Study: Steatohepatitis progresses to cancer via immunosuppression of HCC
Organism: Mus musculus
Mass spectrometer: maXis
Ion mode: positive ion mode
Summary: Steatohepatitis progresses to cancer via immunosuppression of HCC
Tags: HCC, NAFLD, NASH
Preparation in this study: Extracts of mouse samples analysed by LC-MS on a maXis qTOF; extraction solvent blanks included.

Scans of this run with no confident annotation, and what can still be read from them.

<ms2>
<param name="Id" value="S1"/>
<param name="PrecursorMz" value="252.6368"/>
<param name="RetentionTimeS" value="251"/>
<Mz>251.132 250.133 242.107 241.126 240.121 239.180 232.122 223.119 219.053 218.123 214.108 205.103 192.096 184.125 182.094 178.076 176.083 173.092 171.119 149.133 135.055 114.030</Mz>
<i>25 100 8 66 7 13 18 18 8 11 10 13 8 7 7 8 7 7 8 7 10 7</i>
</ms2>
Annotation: Unknown.

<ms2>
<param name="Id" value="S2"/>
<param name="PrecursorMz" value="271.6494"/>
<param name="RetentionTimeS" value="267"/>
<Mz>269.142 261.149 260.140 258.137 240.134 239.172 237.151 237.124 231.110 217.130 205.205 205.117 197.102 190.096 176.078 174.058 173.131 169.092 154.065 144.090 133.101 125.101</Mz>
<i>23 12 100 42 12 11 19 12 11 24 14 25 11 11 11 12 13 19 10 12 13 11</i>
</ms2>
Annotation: Unknown.

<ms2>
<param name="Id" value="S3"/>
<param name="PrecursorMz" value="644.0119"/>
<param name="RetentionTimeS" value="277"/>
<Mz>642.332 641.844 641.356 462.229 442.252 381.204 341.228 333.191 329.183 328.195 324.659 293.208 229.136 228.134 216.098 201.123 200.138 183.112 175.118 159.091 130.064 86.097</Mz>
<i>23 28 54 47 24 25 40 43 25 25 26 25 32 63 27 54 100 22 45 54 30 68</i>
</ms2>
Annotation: Small ions: 159.091 C10H11N2+, 86.097 C5H12N+.
